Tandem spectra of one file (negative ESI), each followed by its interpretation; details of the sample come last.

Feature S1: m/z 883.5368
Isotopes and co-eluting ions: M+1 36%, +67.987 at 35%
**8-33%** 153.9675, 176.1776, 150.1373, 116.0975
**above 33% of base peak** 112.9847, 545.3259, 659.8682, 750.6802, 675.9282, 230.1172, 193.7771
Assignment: Tentative composition C47H80O13P-. This scan alone may not settle the call. Much of the strong signal is not assigned to this ion. Retention time: 393 s. CE 35.

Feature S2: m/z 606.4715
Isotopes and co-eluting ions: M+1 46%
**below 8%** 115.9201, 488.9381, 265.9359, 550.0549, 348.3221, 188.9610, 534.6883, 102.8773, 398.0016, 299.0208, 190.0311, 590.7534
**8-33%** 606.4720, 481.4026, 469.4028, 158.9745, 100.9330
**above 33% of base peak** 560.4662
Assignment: Tentative composition C34H65NNaO6-. Another ion of the same compound would help confirm this. Retention time: 395 s. CE 35.
Peak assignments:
606.4720 C34H65NNaO6- precursor
560.4662 C33H63NNaO4- (CH2O2 lost)
348.3221 C21H43NNaO-
190.0311 C4H9NNaO6-

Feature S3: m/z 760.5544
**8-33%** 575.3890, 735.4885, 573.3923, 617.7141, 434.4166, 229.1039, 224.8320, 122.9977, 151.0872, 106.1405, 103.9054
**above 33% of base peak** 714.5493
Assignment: The ion is C41H78NO11-. This scan alone may not settle the call. Retention time: 396 s. CE 35.

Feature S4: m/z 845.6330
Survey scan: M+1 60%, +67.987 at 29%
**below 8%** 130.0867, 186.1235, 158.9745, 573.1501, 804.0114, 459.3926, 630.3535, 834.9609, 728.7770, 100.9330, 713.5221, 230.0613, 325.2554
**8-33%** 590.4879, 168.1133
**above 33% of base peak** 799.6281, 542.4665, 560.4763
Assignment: Tentative composition C48H85N4O8-. Retention time: 396 s. CE 35.
Peak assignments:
799.6281 C47H83N4O6- (CH2O2 lost)
542.4665 C34H60N3O2-
186.1235 C8H16N3O2-
168.1133 C8H14N3O-
130.0867 C6H12NO2-

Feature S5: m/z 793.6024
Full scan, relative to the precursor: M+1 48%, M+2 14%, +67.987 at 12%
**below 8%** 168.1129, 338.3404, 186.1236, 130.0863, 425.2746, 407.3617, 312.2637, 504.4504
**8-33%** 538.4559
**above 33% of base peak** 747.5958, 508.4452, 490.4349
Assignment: Tentative composition C42H86N2O9P-. This scan alone may not settle the call. Retention time: 397 s. CE 35.
Peak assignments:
747.5958 C41H84N2O7P- (CH2O2 lost)
538.4559 C29H65NO5P-
508.4452 C28H63NO4P-
490.4349 C28H61NO3P-
338.3404 C22H44NO-
130.0863 C6H12NO2-

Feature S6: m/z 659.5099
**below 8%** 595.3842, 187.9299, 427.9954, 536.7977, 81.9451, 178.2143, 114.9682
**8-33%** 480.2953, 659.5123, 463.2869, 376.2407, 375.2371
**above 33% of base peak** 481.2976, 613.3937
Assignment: Tentative composition C36H72N2O6P-. Much of the strong signal is not assigned to this ion. The spectrum may be mixed. Retention time: 397 s. CE 35.

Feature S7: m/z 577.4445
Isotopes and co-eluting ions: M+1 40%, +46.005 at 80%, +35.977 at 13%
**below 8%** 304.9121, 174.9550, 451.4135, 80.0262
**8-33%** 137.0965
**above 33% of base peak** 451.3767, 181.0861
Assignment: Ranked ion formulas (unconfirmed): C35H61O6- (78% of fragment height). If right, neutral C35H62O6, [M-H]-. Assuming C35H61O6-: fragments: 451.3767 C28H51O4-, 181.0861 C10H13O3-, 137.0965 C9H13O-. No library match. Retention time: 398 s. CE 35.

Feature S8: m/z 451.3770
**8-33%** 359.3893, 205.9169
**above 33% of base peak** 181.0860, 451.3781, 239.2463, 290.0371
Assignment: Tentative composition C28H51O4-. This scan alone may not settle the call. The spectrum may be mixed. Retention time: 398 s. CE 35.

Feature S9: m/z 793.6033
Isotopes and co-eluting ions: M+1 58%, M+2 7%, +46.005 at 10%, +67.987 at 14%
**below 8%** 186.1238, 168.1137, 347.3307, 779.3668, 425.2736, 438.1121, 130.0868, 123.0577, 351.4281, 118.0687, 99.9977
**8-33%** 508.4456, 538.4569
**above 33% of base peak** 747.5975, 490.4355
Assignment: Tentative composition C42H86N2O9P-. This scan alone may not settle the call. Retention time: 399 s. CE 35.
Peak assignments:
747.5975 C41H84N2O7P- (CH2O2 lost)
538.4569 C29H65NO5P-
508.4456 C28H63NO4P-
490.4355 C28H61NO3P-
347.3307 C24H43O-
130.0868 C6H12NO2-

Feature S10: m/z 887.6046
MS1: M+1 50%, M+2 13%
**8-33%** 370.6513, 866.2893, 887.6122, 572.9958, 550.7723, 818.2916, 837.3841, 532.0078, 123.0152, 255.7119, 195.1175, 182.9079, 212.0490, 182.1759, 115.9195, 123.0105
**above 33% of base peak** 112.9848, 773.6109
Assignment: No confident formula. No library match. Retention time: 400 s. CE 35.

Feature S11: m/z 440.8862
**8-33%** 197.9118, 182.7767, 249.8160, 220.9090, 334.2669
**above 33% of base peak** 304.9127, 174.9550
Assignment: Likely inorganic or metal-containing ion. The spectrum may be mixed. Retention time: 400 s. CE 35.

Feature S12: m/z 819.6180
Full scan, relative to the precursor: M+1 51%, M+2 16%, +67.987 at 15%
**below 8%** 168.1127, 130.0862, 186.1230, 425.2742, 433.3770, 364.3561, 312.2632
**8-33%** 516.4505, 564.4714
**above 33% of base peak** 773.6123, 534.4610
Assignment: Tentative composition C49H85O9-. What was isolated is the M+2 isotope of that ion. Retention time: 401 s. CE 35.

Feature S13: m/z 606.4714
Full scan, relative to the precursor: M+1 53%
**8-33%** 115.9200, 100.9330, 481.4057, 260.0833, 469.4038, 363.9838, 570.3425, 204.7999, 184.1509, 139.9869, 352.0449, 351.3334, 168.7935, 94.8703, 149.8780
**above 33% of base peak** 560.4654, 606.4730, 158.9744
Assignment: The ion is C36H64NO6-. This scan alone may not settle the call. Retention time: 403 s. CE 35.
Peak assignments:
606.4730 C36H64NO6- precursor
560.4654 C35H62NO4- (CH2O2 lost)
481.4057 C33H53O2-
469.4038 C32H53O2-

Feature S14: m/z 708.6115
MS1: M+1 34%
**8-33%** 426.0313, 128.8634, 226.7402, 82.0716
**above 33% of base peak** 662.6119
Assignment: A weak lead: Cer 42:2;O3, C42H81NO4, [M+HCOO]-. Much of the strong signal is not assigned to this ion. Retention time: 403 s. CE 35.

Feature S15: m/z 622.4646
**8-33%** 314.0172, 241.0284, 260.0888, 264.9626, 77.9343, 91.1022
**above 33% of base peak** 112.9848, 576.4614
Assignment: Tentative composition C34H65NNaO7-. Another ion of the same compound would help confirm this. Retention time: 403 s. CE 35.
Peak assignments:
576.4614 C33H63NNaO5- (CH2O2 lost)
112.9848 C2H2NaO4-

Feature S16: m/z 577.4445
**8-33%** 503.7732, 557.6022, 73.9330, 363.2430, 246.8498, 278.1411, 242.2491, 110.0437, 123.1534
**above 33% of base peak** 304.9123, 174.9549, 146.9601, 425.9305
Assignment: Tentative composition C33H62NaO6-. Another ion of the same compound would help confirm this. Much of the strong signal is not assigned to this ion. Retention time: 404 s. CE 35.

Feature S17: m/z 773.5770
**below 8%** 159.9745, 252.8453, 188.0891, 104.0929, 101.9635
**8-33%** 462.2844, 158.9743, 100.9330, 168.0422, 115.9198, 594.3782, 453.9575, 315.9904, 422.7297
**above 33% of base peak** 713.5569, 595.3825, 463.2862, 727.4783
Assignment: Lipid SM 36:2;O2 (C41H81N2O6P, [M+HCOO]-); chains and positions are not fixed. The spectrum may be mixed. Retention time: 405 s. CE 35.

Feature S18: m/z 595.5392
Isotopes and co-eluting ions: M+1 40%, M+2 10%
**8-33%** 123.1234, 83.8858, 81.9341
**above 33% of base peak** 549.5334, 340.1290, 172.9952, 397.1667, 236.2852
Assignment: Tentative composition C36H71N2O4-. Much of the strong signal is not assigned to this ion. Retention time: 405 s. CE 35.

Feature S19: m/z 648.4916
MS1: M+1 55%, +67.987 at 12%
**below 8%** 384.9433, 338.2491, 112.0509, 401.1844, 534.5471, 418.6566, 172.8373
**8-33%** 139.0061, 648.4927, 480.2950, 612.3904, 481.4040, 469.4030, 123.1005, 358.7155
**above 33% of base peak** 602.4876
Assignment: The ion is C37H66N3O6-. Likely class: Prenol lipids. This scan alone may not settle the call. Retention time: 406 s. CE 35.
Peak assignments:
648.4927 C37H66N3O6- precursor
602.4876 C36H64N3O4- (CH2O2 lost)
338.2491 C23H32NO-
112.0509 C4H6N3O-

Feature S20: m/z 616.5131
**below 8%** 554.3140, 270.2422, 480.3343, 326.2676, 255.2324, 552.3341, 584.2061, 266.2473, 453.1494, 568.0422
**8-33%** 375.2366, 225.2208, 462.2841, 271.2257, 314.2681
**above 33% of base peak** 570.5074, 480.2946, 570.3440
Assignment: The ion is C35H70NO7-. Much of the strong signal is not assigned to this ion. The spectrum may be mixed. Retention time: 406 s. CE 35.

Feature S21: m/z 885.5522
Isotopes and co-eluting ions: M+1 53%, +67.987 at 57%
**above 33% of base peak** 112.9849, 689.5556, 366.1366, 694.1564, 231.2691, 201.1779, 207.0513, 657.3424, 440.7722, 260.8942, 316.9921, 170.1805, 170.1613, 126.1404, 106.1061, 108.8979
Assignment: Tentative composition C47H82O13P-. This scan alone may not settle the call. Much of the strong signal is not assigned to this ion. Retention time: 408 s. CE 35.

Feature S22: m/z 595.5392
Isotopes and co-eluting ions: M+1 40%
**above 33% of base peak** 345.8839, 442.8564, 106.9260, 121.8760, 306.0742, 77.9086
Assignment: Likely inorganic or metal-containing ion. Retention time: 408 s. CE 35.

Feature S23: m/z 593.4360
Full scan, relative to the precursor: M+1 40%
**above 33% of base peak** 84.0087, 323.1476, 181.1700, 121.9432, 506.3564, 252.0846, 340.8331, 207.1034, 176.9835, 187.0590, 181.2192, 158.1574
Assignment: Tentative composition C35H61O7-. This scan alone may not settle the call. Much of the strong signal is not assigned to this ion. Retention time: 409 s. CE 35.

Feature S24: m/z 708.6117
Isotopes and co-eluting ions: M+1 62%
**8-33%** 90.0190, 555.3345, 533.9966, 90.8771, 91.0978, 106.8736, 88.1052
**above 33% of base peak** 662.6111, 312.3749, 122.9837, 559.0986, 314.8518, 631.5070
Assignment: Tentative composition C43H82NO6-. This scan alone may not settle the call. Much of the strong signal is not assigned to this ion. Retention time: 410 s. CE 35.

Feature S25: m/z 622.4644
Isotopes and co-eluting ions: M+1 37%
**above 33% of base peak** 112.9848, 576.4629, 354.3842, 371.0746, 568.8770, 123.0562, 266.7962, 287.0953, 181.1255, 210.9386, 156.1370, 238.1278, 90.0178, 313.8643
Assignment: Tentative composition C34H65NNaO7-. Another ion of the same compound would help confirm this. Retention time: 410 s. CE 35.

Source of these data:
Organism: Homo sapiens
MS platform: Obitrap ID-X Tribrid
Sample metadata: material: tibial bone; decomposition stage: Skeletonised; method: HILIC, negative ESI, metabolomics; clinical group: deceased body donor; time: 834 days post-mortem
Data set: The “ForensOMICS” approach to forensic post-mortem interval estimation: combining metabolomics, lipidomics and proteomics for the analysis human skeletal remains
